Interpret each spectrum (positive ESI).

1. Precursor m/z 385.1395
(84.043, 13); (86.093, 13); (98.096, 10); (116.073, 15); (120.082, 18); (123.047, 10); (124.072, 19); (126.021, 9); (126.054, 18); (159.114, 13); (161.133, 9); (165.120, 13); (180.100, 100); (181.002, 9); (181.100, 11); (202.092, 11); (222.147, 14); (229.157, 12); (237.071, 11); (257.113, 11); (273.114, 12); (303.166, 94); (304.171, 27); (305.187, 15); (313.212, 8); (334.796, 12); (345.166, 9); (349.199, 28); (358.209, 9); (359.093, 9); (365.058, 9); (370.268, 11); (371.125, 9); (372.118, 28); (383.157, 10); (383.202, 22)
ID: Best ion formula, uncertain: C17H25N2O6S+. This scan alone may not settle the call. (p = 0.71). RT 3.3 min.
Peak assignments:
- 84.043 C4H6NO+
- 98.096 C6H12N+
- 120.082 C5H14NS+
- 123.047 C4H11O2S+
- 126.021 C2H8NO3S+
- 126.054 C6H8NO2+
- 161.133 C9H21S+
- 165.120 C6H17N2O3+
- 180.100 C10H14NO2+
- 222.147 C13H20NO2+
- 229.157 C16H21O+
- 273.114 C13H21O4S+
- 303.166 C17H23N2O3+
- 371.125 C16H23N2O6S+

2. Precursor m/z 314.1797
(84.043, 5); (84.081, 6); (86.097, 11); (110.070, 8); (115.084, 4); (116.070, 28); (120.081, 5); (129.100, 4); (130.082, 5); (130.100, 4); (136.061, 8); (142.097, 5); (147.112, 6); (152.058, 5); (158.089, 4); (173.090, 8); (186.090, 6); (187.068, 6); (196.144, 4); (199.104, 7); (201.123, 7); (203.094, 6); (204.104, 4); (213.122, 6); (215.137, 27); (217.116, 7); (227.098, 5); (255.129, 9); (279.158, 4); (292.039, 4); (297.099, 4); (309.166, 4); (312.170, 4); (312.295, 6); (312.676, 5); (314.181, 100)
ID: By mass alone: 116.070 C5H10NO2+, 84.081 C5H10N+. Commonly read as 84.081 (lysine or pipecolate immonium), though other structures fit. No formula scored well. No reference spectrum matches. RT 1.7 min.

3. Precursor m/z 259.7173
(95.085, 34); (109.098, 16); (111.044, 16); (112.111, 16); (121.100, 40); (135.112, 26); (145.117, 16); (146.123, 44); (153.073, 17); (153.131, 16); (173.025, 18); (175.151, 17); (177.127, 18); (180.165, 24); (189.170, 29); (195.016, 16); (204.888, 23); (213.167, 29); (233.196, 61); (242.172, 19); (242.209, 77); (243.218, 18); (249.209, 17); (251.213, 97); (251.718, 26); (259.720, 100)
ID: No formula scored well. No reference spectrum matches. RT 3.4 min.

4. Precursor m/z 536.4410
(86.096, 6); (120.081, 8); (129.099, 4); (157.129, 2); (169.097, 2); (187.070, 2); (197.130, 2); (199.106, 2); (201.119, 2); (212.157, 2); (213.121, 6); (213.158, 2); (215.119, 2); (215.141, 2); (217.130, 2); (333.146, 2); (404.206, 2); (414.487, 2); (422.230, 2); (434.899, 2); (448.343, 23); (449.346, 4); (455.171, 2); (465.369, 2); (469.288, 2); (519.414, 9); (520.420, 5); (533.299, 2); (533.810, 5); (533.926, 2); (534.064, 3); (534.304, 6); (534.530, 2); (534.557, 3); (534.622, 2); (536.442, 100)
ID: Losses from the precursor: NH3 to 519.414. By mass alone: 86.096 C5H12N+. Commonly read as 86.096 (leucine or isoleucine immonium), though other structures fit. No formula scored well. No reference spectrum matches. RT 3.4 min.

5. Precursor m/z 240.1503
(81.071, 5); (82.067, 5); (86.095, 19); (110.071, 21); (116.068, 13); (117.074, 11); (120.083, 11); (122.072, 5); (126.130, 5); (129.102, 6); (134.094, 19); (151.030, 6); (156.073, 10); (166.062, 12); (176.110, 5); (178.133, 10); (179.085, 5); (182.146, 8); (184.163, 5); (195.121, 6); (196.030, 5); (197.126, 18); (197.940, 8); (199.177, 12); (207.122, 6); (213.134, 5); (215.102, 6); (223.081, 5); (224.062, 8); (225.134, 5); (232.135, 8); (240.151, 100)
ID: By mass alone: 86.095 C5H12N+. Commonly read as 86.095 (leucine or isoleucine immonium), though other structures fit. No formula scored well. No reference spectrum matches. RT 2.0 min.

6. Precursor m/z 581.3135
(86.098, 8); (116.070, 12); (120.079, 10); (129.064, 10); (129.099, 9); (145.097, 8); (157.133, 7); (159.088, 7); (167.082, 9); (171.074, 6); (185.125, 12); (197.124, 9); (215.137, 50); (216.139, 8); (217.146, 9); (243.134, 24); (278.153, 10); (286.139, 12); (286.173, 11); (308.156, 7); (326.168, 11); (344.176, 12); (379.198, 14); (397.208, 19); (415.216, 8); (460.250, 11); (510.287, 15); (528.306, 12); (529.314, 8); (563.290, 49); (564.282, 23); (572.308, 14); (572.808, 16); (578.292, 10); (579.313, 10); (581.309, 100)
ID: Losses from the precursor: NH3 to 564.282. By mass alone: 116.070 C5H10NO2+. No formula scored well. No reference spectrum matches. RT 2.7 min.

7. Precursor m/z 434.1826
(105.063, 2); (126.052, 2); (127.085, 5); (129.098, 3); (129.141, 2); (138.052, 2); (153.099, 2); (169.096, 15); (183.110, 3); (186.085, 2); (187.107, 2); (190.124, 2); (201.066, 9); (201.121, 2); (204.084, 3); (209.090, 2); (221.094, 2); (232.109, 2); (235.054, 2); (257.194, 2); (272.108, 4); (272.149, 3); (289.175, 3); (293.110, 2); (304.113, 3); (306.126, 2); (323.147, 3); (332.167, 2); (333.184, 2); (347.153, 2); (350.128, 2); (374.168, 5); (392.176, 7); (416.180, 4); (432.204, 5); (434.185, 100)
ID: Best ion formula, uncertain: C17H32N5O4S2+. This scan alone may not settle the call. (p = 0.65). RT 1.5 min.
Peak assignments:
- 127.085 C6H11N2O+
- 169.096 C8H13N2O2+
- 183.110 C9H15N2O2+
- 186.085 C7H12N3O3+
- 187.107 C8H15N2O3+
- 190.124 C9H20NOS+
- 201.121 C9H17N2O3+
- 209.090 C10H13N2O3+
- 257.194 C12H25N4O2+
- 289.175 C14H29N2S2+
- 293.110 C15H21N2S2+
- 304.113 C12H22N3O2S2+
- 333.184 C15H29N2O4S+
- 350.128 C12H24N5O3S2+
- 374.168 C15H28N5O2S2+
- 392.176 C15H30N5O3S2+
- 434.185 precursor

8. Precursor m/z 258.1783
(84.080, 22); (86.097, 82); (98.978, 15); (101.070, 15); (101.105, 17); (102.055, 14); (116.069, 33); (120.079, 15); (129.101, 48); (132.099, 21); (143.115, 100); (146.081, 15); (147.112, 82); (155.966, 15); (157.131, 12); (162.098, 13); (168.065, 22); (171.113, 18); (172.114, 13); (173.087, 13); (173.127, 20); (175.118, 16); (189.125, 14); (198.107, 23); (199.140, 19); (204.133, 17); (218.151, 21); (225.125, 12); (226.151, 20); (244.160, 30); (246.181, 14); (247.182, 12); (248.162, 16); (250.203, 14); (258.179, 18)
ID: Best ion formula, uncertain: C12H24N3O3+. This scan alone may not settle the call. (p = 0.72). RT 1.8 min.
Peak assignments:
- 84.080 C5H10N+
- 86.097 C5H12N+
- 101.070 C4H9N2O+
- 101.105 C5H13N2+
- 102.055 C4H8NO2+
- 116.069 C5H10NO2+
- 120.079 C8H10N+
- 129.101 C6H13N2O+
- 132.099 C6H14NO2+
- 146.081 C6H12NO3+
- 147.112 C6H15N2O2+
- 157.131 C8H17N2O+
- 173.127 C8H17N2O2+
- 204.133 C8H18N3O3+
- 226.151 C11H20N3O2+
- 258.179 precursor

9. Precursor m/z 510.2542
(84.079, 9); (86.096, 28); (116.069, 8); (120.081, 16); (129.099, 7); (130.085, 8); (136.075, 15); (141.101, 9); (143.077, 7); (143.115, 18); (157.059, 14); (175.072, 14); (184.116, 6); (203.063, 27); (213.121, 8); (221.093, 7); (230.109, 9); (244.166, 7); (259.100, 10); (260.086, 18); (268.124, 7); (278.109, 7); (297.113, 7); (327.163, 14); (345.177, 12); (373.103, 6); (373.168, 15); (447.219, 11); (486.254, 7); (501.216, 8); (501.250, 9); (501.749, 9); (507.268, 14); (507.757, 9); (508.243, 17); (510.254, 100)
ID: By mass alone: 116.069 C5H10NO2+, 86.096 C5H12N+, 84.079 C5H10N+. Commonly read as 86.096 (leucine or isoleucine immonium), 84.079 (lysine or pipecolate immonium), though other structures fit. No formula scored well. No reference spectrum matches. RT 2.2 min.

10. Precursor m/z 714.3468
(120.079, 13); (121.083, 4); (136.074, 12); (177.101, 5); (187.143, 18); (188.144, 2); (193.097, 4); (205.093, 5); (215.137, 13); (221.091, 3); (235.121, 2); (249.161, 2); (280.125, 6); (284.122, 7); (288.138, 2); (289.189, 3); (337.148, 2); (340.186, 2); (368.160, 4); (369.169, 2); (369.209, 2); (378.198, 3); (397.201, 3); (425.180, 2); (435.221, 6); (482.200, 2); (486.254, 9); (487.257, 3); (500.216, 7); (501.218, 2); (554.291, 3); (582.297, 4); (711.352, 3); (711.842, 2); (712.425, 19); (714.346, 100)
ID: C34H48N7O10+; most likely C34H47N7O10 as [M+H]+. No structure assigned. This scan alone may not settle the call. (p = 0.73). RT 3.1 min.
Peak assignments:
- 120.079 C8H10N+
- 136.074 C8H10NO+
- 177.101 C10H13N2O+
- 187.143 C9H19N2O2+
- 193.097 C15H13+
- 215.137 C10H19N2O3+
- 221.091 C11H13N2O3+
- 235.121 C16H15N2+
- 249.161 C19H21+
- 289.189 C17H25N2O2+
- 714.346 precursor

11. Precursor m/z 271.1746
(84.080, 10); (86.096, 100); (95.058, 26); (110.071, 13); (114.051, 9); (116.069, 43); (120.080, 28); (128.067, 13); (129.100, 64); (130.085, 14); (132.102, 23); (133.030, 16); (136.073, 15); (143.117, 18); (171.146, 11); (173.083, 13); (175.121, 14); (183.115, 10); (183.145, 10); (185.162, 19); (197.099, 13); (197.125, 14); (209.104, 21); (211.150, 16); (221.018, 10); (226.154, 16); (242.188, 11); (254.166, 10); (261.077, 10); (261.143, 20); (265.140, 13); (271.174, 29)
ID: By mass alone: 120.080 C8H10N+, 116.069 C5H10NO2+, 86.096 C5H12N+, 84.080 C5H10N+. Commonly read as 120.080 (phenylalanine immonium), 86.096 (leucine or isoleucine immonium), though other structures fit. Ranked ion formulas (unconfirmed): C12H23N4O3+ (78% of fragment height). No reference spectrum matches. RT 1.9 min.

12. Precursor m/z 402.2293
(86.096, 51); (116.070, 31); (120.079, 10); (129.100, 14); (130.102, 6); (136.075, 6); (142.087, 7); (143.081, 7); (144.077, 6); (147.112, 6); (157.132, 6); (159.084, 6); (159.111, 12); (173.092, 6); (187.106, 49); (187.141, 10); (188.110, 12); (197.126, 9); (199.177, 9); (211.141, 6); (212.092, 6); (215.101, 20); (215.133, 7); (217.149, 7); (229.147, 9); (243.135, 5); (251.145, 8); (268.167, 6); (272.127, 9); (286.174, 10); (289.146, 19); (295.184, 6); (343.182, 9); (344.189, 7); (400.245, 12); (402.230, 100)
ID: By mass alone: 116.070 C5H10NO2+, 86.096 C5H12N+. Commonly read as 86.096 (leucine or isoleucine immonium), though other structures fit. No formula scored well. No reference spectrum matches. RT 2.3 min.

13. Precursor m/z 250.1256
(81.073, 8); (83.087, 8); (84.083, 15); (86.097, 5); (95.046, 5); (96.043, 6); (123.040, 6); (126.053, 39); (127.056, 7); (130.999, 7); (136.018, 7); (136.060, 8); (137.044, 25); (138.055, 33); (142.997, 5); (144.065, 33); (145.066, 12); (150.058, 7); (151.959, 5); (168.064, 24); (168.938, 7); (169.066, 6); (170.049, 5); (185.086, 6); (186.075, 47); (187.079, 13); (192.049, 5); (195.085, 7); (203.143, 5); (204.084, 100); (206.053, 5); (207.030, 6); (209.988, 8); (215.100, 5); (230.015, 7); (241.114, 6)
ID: [M+H]+ of C10H19NO6; best candidate, uncertain: CCOC1OC(CO)C(O)C(O)C1NC(C)=O. (p = 0.56). RT 0.7 min.
Peak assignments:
- 96.043 C5H6NO+
- 126.053 C6H8NO2+
- 136.060 C4H10NO4+
- 137.044 C4H9O5+
- 138.055 C7H8NO2+
- 144.065 C6H10NO3+
- 168.064 C8H10NO3+
- 186.075 C8H12NO4+
- 192.049 C6H10NO6+
- 195.085 C7H15O6+
- 204.084 C8H14NO5+
Candidates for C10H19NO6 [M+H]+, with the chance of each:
- CCOC1OC(CO)C(O)C(O)C1NC(C)=O, p=0.56
- none of these, p=0.44

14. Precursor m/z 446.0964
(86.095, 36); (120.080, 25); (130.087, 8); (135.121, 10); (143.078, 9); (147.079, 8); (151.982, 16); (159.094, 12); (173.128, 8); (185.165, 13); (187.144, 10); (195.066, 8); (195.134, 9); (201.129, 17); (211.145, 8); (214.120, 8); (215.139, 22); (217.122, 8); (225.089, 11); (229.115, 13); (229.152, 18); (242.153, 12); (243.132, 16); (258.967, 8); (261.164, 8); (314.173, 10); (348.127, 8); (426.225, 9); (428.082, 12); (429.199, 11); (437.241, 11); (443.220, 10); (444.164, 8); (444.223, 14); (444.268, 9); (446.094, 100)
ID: Losses from the precursor: H2O to 428.082. By mass alone: 120.080 C8H10N+, 86.095 C5H12N+. Commonly read as 120.080 (phenylalanine immonium), 86.095 (leucine or isoleucine immonium), though other structures fit. Ranked ion formulas (unconfirmed): C18H21N3NaO7S+ (69% of fragment height). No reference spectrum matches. RT 2.9 min.

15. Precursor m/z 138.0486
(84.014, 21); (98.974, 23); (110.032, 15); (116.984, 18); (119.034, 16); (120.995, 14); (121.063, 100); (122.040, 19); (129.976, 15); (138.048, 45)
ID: Best ion formula, uncertain: C5H5N4O+. What was isolated is the M+1 isotope of that ion. RT 0.6 min.

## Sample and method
Species: Mus musculus
MS platform: maXis
Preparation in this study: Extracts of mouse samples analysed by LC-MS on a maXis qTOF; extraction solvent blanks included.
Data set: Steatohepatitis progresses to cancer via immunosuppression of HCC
